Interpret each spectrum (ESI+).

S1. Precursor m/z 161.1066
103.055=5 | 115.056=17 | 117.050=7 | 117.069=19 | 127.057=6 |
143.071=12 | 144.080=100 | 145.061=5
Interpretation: [M+H]+ of C10H12N2, probably Tryptamine, NCCc1c[nH]c2ccccc12. Likely class: Indoles and derivatives. Observed at 1.9 min.
Peak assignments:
144.080 C10H10N+ (loss of NH3)
117.069 C9H9+ (loss of CH4N2)
Ranked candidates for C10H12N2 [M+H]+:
Tryptamine, NCCc1c[nH]c2ccccc12 0.81
something else 0.19

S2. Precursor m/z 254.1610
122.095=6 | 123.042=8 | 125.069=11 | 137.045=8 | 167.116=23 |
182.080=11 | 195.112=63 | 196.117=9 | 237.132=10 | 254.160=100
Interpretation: Tentatively Verpacamide A, NC(N)=NCCCC1NC(=O)C2CCCN2C1=O or a related isomer (C11H19N5O2, [M+H]+). Likely class: Carboxylic acids and derivatives. This scan alone may not settle the call. Observed at 0.6 min.
Peak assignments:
254.160 C11H20N5O2+ (precursor)
195.112 C10H15N2O2+ (loss of CH5N3)
182.080 C7H10N4O2+•
167.116 C7H13N5+•
137.045 C5H5N4O+
123.042 C5H5N3O+•
Ranked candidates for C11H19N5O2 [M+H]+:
Verpacamide A, NC(N)=NCCCC1NC(=O)C2CCCN2C1=O 0.62
something else 0.38

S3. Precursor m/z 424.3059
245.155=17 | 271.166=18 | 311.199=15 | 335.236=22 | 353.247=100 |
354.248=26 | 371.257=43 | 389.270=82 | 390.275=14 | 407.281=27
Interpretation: Likely 3-alpha-7-beta-12-keto, CC(CCC(=O)O)C1CCC2C3C(O)CC4CC(O)CCC4(C)C3CC(=O)C12C or a close isomer (C24H38O5, [M+NH4]+). Likely class: Steroids and steroid derivatives. Observed at 4.9 min.
Peak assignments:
389.270 C24H37O4+ (loss of H2O + NH3)
371.257 C24H35O3+ (loss of 2 H2O + NH3)
353.247 C24H33O2+ (loss of H9NO3)
335.236 C24H31O+ (loss of H11NO4)
311.199 C21H27O2+
Ranked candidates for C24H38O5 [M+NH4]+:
3-alpha-7-beta-12-keto, CC(CCC(=O)O)C1CCC2C3C(O)CC4CC(O)CCC4(C)C3CC(=O)C12C 0.48
3alpha,12beta-Dihydroxy-11-oxo-5beta-cholan-24-oic Acid, CC(CCC(=O)O)C1CCC2C3CCC4CC(O)CCC4(C)C3C(=O)C(O)C12C 0.03
something else 0.49

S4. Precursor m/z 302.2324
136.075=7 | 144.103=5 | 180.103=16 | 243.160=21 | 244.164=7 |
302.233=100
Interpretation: Best ion formula, uncertain: C16H32NO4+. Observed at 4.5 min.
Peak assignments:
302.233 C16H32NO4+ (precursor)
243.160 C13H23O4+ (loss of C3H9N)
144.103 C7H14NO2+
136.075 C8H10NO+
Ranked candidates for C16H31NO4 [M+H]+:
O-2,6-dimethylheptanoyl-(R)-carnitine, CC(C)CCCC(C)C(=O)OC(CC(=O)[O-])C[N+](C)(C)C 0.33
something else 0.67

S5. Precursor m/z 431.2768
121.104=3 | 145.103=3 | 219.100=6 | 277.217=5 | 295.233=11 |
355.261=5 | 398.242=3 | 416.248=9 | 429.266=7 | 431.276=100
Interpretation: Best ion formula, uncertain: C24H40NaO5+. This scan alone may not settle the call. Observed at 4.7 min.

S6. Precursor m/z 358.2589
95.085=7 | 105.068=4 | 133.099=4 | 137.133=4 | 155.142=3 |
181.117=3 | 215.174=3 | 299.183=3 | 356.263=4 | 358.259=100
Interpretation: Best ion formula, uncertain: C19H36NO5+. Observed at 4.8 min.

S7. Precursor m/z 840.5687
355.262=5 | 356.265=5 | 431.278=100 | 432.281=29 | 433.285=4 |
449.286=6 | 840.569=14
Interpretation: Best ion formula, uncertain: C48H80NaO10+. What was isolated is the M+1 isotope of that ion. Observed at 5.2 min.

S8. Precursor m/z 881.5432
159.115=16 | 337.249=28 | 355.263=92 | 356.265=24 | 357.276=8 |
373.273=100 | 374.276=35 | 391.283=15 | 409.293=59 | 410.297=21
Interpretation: Best ion formula, uncertain: C49H78NaO12+. Another ion of the same compound would help confirm this. Observed at 5.1 min.
Peak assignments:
373.273 C24H37O3+
355.263 C24H35O2+
337.249 C22H34NaO+

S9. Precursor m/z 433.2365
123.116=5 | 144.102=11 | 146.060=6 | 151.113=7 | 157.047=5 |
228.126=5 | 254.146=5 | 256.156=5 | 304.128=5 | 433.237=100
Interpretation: Fragments with one fitting formula: 144.102 C7H14NO2+, 123.116 C9H15+. Observed at 3.7 min.

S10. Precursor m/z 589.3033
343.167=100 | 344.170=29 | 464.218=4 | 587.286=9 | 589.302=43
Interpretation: [M+H]+ of C33H40N4O6; best candidate, uncertain: C=CC1=C(C)C(CC2=NC(=Cc3[nH]c(CC4NC(=O)C(C)=C4CC)c(C)c3CCC(=O)O)C(CCC(=O)O)=C2C)NC1=O. Likely class: Tetrapyrroles and derivatives. Observed at 4.4 min.
Peak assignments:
589.302 C33H41N4O6+ (precursor)
464.218 C26H30N3O5+
Ranked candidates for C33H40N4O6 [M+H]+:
C=CC1=C(C)C(CC2=NC(=Cc3[nH]c(CC4NC(=O)C(C)=C4CC)c(C)c3CCC(=O)O)C(CCC(=O)O)=C2C)NC1=O 0.59
something else 0.41

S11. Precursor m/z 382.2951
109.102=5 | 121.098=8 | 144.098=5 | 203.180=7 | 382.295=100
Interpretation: Best ion formula, uncertain: C22H40NO4+. Observed at 5.5 min.

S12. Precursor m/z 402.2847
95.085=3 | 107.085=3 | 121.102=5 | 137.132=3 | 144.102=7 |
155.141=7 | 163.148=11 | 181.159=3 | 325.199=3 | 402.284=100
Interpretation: Fragments with one fitting formula: 163.148 C12H19+, 137.132 C10H17+, 107.085 C8H11+, 95.085 C7H11+. Observed at 4.7 min.

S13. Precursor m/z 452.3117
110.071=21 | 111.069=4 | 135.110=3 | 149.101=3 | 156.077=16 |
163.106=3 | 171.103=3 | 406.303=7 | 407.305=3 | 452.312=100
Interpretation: Ion formula C24H42N3O5+; adduct and structure open. This scan alone may not settle the call. Observed at 4.5 min.
Peak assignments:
452.312 C24H42N3O5+ (precursor)
171.103 C12H13N+•
163.106 C6H15N2O3+
156.077 C6H10N3O2+
110.071 C5H8N3+
Ranked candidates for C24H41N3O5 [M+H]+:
O=C(O)CCCCCCCCCCCCCCCCC(=O)NC(Cc1cnc[nH]1)C(=O)O (in silico) 0.10
something else 0.90

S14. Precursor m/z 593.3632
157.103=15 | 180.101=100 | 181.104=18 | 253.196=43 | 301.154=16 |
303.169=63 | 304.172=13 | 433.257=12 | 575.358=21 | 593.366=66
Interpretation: Not annotated. Observed at 5.1 min.

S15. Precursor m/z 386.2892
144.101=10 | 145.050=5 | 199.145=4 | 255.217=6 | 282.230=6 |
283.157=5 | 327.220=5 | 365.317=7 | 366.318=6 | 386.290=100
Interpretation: Best ion formula, uncertain: C21H40NO5+. This scan alone may not settle the call. Observed at 5.3 min.

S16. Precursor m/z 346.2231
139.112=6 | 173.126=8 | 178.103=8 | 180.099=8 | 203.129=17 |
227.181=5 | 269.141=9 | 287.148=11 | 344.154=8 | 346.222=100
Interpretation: Ion formula C17H32NO6+; adduct and structure open. This scan alone may not settle the call. Observed at 3.9 min.

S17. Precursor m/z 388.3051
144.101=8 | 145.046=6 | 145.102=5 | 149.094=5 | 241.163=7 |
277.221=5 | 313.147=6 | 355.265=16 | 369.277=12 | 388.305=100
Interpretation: Best ion formula, uncertain: C21H42NO5+. This scan alone may not settle the call. Observed at 5.5 min.

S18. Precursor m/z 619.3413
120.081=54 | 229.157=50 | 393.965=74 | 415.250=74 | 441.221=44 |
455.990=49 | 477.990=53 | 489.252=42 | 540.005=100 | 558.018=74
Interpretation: Best ion formula, uncertain: C30H47N6O8+. This scan alone may not settle the call. Observed at 4.0 min.

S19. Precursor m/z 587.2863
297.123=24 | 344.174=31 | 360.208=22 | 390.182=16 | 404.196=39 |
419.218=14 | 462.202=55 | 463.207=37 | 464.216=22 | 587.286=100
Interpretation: C33H39N4O6+; most likely C33H38N4O6 as [M+H]+. No structure assigned. Likely class: Tetrapyrroles and derivatives. Observed at 4.8 min.
Peak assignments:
587.286 C33H39N4O6+ (precursor)
464.216 C26H30N3O5+
463.207 C26H29N3O5+•
462.202 C26H28N3O5+
404.196 C24H26N3O3+
344.174 C22H22N3O+
297.123 C17H17N2O3+
Ranked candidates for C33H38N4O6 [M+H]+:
C=CC1=C(C)C(=O)NC1=CC1=NC(=Cc2[nH]c(CC3NC(=O)C(CC)=C3C)c(C)c2CCC(=O)O)C(CCC(=O)O)=C1C (in silico) 0.12
something else 0.88

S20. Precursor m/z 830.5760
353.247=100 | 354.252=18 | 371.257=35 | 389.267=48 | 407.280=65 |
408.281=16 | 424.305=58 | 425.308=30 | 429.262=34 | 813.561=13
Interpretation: Best ion formula, uncertain: C48H80NO10+. Another ion of the same compound would help confirm this. Observed at 4.9 min.
Peak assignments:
429.262 C26H37O5+
424.305 C24H42NO5+
407.280 C24H39O5+
389.267 C24H37O4+
371.257 C24H35O3+
353.247 C24H33O2+

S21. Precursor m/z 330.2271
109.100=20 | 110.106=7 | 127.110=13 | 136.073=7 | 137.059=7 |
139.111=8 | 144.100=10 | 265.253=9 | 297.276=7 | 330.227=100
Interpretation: Best ion formula, uncertain: C17H32NO5+. This scan alone may not settle the call. Observed at 4.1 min.

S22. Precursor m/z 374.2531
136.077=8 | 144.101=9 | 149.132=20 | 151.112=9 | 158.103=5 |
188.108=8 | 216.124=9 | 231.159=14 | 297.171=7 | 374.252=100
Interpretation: Formula candidates: C19H36NO6+ (score 0.68, explains 69%). Under C19H36NO6+: assigned ions: 231.159 C12H23O4+, 216.124 C10H18NO4+, 188.108 C12H14NO+, 151.112 C10H15O+, 149.132 C11H17+, 144.101 C7H14NO2+. Observed at 4.3 min.

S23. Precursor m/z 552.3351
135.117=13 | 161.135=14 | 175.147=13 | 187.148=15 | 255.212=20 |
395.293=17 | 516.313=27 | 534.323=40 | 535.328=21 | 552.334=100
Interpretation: Best ion formula, uncertain: C30H50NO6S+. Observed at 5.1 min.
Peak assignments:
552.334 C30H50NO6S+ (precursor)
534.323 C30H48NO5S+ (loss of H2O)
516.313 C30H46NO4S+ (loss of 2 H2O)
395.293 C27H39O2+
187.148 C14H19+
175.147 C13H19+
161.135 C9H21S+
135.117 C10H15+

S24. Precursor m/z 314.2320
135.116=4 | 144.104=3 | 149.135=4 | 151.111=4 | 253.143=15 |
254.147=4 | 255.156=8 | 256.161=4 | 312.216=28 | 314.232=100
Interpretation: Ion formula C17H32NO4+; adduct and structure open. This scan alone may not settle the call. Observed at 4.7 min.

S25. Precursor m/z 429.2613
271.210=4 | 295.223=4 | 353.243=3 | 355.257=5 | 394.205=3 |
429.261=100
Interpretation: Best ion formula, uncertain: C24H38NaO5+. Observed at 5.0 min.

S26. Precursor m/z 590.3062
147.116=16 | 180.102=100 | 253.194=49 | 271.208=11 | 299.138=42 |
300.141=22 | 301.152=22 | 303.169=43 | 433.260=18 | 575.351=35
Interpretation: Best ion formula, uncertain: C33H41N4O6+. What was isolated is the M+1 isotope of that ion. Observed at 5.1 min.

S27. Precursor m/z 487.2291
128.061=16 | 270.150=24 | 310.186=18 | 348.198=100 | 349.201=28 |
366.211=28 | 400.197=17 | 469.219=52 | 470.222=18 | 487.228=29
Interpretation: Neutral losses: H2O to 469.219. Formula candidates: C23H39N2O5S2+ (score 0.08, explains 95%). Observed at 4.5 min.

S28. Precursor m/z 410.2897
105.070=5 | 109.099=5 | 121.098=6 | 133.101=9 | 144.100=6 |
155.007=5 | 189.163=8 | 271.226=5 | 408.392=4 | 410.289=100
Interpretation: Best ion formula, uncertain: C23H40NO5+. Observed at 5.4 min.

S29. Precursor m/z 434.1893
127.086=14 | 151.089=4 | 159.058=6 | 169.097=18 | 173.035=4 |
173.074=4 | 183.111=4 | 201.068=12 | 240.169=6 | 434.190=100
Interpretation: Not annotated. Observed at 0.5 min.

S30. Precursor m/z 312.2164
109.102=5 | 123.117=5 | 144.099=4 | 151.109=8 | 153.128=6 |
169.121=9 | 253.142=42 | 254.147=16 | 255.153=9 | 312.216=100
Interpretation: Best ion formula, uncertain: C17H30NO4+. This scan alone may not settle the call. Observed at 4.8 min.
Peak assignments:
312.216 C17H30NO4+ (precursor)
253.142 C14H21O4+ (loss of C3H9N)
153.128 C10H17O+
123.117 C9H15+
109.102 C8H13+

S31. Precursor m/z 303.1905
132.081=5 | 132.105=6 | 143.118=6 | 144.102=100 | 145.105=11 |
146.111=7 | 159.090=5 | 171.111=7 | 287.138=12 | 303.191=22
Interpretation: Ion formula C14H27N2O5+; adduct and structure open. This scan alone may not settle the call. Observed at 3.2 min.
Peak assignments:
303.191 C14H27N2O5+ (precursor)
144.102 C7H14NO2+
143.118 C7H15N2O+
132.081 C9H10N+

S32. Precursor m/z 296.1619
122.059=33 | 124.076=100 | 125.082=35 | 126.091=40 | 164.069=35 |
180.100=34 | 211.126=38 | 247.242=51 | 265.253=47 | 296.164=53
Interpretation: Fragments with one fitting formula: 124.076 C7H10NO+. Observed at 4.4 min.

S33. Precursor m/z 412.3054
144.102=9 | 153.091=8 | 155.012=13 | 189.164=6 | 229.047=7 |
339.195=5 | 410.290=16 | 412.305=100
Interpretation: Best ion formula, uncertain: C23H42NO5+. Observed at 5.4 min.

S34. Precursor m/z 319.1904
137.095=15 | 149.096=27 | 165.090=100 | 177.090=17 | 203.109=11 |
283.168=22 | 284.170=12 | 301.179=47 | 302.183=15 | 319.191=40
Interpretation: C19H27O4+; most likely C19H26O4 as [M+H]+. No structure assigned. This scan alone may not settle the call. Observed at 5.2 min.
Peak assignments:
319.191 C19H27O4+ (precursor)
301.179 C19H25O3+ (loss of H2O)
283.168 C19H23O2+ (loss of 2 H2O)
165.090 C10H13O2+
149.096 C10H13O+
Ranked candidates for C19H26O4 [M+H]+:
Cc1c(C)c2c(c(C)c1O)C=CC(C)(CCCC(C)C(=O)O)O2 (in silico) 0.10
something else 0.90

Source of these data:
Organism: Homo sapiens
Instrument: maXis
Study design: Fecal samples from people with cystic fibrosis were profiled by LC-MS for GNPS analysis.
Material: feces
Clinical group: cystic fibrosis
Study: CF Fecal study
Repository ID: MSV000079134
